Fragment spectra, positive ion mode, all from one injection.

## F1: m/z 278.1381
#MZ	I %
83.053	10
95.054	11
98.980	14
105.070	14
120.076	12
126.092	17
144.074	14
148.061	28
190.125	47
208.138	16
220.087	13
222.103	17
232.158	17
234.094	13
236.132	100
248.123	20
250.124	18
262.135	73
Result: Tentative composition C15H20NO4+. Some main peaks are unassigned, so the spectrum may be mixed. tR 16.0 min.

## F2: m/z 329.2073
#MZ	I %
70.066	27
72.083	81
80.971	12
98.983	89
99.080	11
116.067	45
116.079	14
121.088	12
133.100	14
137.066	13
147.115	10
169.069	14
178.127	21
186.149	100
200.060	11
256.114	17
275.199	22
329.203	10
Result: Tentative composition C16H29N2O5+. tR 16.0 min.

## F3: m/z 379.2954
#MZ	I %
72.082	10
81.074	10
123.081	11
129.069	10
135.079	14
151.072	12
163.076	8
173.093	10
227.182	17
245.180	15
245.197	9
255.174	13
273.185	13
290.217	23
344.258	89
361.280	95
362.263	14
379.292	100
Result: Precursor loses H2O + NH3 to 344.258. No formula scored well. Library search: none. tR 16.0 min.

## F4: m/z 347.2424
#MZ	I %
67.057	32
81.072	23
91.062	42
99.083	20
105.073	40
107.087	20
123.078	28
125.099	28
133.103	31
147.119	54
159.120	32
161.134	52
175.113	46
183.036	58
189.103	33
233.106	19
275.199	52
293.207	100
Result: Tentative composition C18H35O6+. This scan alone may not settle the call. Some main peaks are unassigned, so the spectrum may be mixed. tR 16.0 min.

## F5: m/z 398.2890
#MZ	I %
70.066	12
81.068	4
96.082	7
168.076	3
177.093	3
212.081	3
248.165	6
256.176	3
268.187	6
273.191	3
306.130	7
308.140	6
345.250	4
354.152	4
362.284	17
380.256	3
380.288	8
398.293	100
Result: By mass alone: 96.082 C6H10N+, 70.066 C4H8N+. No formula scored well. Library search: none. tR 16.0 min.

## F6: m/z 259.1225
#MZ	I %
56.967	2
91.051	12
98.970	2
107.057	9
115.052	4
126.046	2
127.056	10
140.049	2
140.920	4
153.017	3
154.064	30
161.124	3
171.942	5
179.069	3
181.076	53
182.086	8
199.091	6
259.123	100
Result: Ion C18H15N2+, likely [M+H]+ of C18H14N2; structure open. This scan alone may not settle the call. Estimated probability 0.87. tR 16.0 min.
Annotated peaks: 140.049 C10H6N+; 154.064 C11H8N+; 181.076 C12H9N2+; 259.123 C18H15N2+ (precursor)
Ranked candidates for C18H14N2 [M+H]+: 1-benzyl-9H-pyrido[3,4-b]indole, c1ccc(Cc2nccc3c2[nH]c2ccccc23)cc1 12%; Marinoquinoline C, c1ccc(Cc2nc3ccccc3c3cc[nH]c23)cc1 4%; something else 84%

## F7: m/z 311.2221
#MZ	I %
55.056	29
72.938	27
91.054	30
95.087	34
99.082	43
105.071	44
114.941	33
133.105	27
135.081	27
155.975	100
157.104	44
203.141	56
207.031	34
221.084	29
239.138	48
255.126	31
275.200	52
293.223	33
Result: Precursor loses 2 H2O to 275.200. By mass alone: 135.081 C9H11O+, 105.071 C8H9+, 91.054 C7H7+. No formula scored well. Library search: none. tR 16.1 min.

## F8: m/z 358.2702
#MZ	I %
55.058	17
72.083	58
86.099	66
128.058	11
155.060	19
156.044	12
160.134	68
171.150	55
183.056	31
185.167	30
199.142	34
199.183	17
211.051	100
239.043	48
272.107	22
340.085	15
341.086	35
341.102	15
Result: Tentative composition C18H36N3O4+. Some main peaks are unassigned, so the spectrum may be mixed. tR 16.1 min.

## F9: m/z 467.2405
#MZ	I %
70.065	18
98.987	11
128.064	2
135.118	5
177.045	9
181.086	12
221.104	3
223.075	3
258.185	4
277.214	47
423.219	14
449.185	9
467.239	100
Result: By mass alone: 135.118 C10H15+, 70.065 C4H8N+. No formula scored well. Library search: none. tR 16.1 min.

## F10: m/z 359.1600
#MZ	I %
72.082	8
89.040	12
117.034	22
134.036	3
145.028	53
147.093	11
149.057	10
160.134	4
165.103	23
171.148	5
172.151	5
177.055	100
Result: Ion C19H23N2O5+, likely [M+H]+ of C19H22N2O5; structure open. Likely class: Cinnamic acids and derivatives. Estimated probability 0.82. tR 16.1 min.
Annotated peaks: 89.040 C7H5+; 117.034 C8H5O+; 145.028 C9H5O2+; 147.093 C9H11N2+; 165.103 C9H13N2O+; 177.055 C10H9O3+

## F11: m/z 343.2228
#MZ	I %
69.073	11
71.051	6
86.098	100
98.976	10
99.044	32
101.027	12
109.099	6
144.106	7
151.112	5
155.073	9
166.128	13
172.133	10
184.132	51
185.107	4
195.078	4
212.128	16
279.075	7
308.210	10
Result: Ion C17H31N2O5+, likely [M+H]+ of C17H30N2O5; structure open. tR 16.1 min.

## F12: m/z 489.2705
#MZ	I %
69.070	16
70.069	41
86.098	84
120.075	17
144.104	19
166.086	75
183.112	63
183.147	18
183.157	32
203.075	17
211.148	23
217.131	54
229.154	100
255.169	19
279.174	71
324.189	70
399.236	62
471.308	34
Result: By mass alone: 69.070 C5H9+. No formula scored well. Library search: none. tR 16.1 min.

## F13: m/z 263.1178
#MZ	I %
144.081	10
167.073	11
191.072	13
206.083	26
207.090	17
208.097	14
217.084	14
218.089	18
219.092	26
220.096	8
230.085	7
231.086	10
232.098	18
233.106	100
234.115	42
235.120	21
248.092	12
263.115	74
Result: Formula candidates: C17H15N2O+ 0.79. Top candidate: [M+H]+ of C17H14N2O. Assuming C17H15N2O+: fragment formulas: 233.106 C16H13N2+, 219.092 C15H11N2+, 207.090 C14H11N2+, 144.081 C10H10N+. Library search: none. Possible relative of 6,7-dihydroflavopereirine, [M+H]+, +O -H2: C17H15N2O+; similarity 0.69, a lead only. tR 16.2 min.

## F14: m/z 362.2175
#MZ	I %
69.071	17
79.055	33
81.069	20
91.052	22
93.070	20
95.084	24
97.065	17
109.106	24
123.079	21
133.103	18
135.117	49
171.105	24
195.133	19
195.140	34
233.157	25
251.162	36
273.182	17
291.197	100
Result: Tentative composition C17H32NO7+. This scan alone may not settle the call. tR 16.2 min.

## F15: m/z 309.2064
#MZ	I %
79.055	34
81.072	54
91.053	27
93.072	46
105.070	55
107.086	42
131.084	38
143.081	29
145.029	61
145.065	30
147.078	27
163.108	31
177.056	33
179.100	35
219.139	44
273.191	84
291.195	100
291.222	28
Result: Precursor loses H2O to 291.195. By mass alone: 107.086 C8H11+, 105.070 C8H9+, 79.055 C6H7+. No formula scored well. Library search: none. tR 16.2 min.

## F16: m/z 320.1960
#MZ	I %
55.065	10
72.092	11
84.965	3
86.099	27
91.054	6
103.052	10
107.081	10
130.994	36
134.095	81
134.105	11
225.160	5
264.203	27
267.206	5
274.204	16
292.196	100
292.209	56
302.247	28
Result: Tentative composition C17H26N3O3+. This scan alone may not settle the call. Some main peaks are unassigned, so the spectrum may be mixed. tR 16.2 min.

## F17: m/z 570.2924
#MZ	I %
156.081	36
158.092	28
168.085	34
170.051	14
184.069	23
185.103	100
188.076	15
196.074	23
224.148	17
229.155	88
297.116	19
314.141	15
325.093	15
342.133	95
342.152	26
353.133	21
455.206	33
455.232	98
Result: Ion C29H40N5O7+, likely [M+H]+ of C29H39N5O7; structure open. This scan alone may not settle the call. Estimated probability 0.78. tR 16.2 min.
Annotated peaks: 156.081 C11H10N+; 158.092 C6H12N3O2+; 185.103 C7H13N4O2+; 229.155 C11H21N2O3+; 314.141 C18H20NO4+; 325.093 C16H13N4O4+; 342.133 C19H20NO5+; 353.133 C16H21N2O7+

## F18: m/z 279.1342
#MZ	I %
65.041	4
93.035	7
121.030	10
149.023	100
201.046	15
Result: Tentative composition C14H19N2O4+. Estimated probability 0.61. tR 16.2 min.
Annotated peaks: 121.030 C7H5O2+; 149.023 C8H5O3+

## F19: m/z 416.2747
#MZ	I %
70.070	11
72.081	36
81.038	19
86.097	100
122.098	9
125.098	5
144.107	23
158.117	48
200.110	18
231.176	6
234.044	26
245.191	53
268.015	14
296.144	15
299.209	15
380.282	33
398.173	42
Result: By mass alone: 86.097 C5H12N+, 72.081 C4H10N+. No formula scored well. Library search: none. tR 16.3 min.

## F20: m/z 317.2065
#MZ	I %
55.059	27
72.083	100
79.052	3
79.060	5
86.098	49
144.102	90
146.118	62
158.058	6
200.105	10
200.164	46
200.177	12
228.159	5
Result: Ion C15H29N2O5+, likely [M+H]+ of C15H28N2O5; structure open. Estimated probability 0.98. tR 16.3 min.
Annotated peaks: 144.102 C7H14NO2+; 146.118 C7H16NO2+; 200.164 C11H22NO2+; 228.159 C12H22NO3+

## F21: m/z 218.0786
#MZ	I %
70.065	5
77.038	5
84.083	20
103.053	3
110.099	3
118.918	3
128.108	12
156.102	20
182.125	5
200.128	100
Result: The ion is C10H13NNaO3+. This ion alone may not settle the call. Some main peaks are unassigned, so the spectrum may be mixed. tR 16.3 min.

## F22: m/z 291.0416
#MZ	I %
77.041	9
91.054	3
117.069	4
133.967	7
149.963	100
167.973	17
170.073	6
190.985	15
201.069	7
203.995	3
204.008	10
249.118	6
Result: Likely inorganic or metal-containing ion. Estimated probability 0.80. tR 16.3 min.

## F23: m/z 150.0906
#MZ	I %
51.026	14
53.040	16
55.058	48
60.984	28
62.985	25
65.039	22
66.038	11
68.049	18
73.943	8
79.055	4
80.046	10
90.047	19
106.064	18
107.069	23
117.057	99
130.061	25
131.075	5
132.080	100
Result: Ion C9H12NO+, likely [M+H]+ of C9H11NO; structure open. This scan alone may not settle the call. Estimated probability 0.79. tR 16.3 min.
Annotated peaks: 65.039 C5H5+; 68.049 C4H6N+; 90.047 C7H6+•; 106.064 C7H8N+; 117.057 C8H7N+•; 132.080 C9H10N+

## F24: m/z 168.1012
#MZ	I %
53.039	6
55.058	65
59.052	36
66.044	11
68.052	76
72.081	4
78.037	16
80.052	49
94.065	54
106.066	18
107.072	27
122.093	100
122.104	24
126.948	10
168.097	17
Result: Tentative composition C9H14NO2+. This ion alone may not settle the call. Some main peaks are unassigned, so the spectrum may be mixed. tR 16.3 min.

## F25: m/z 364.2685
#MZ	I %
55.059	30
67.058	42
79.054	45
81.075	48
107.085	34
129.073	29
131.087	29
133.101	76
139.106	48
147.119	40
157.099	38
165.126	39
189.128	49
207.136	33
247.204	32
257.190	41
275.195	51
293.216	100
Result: Tentative composition C18H38NO6+. Some main peaks are unassigned, so the spectrum may be mixed. tR 16.3 min.

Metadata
Source given for the study: vinegar
Acquired on: Agilent 5977B,  TripleTOF5600
Material: commercial vinegar
Data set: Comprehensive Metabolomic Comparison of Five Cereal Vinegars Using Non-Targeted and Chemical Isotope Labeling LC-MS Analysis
Keywords: GC-MS, LC-MS
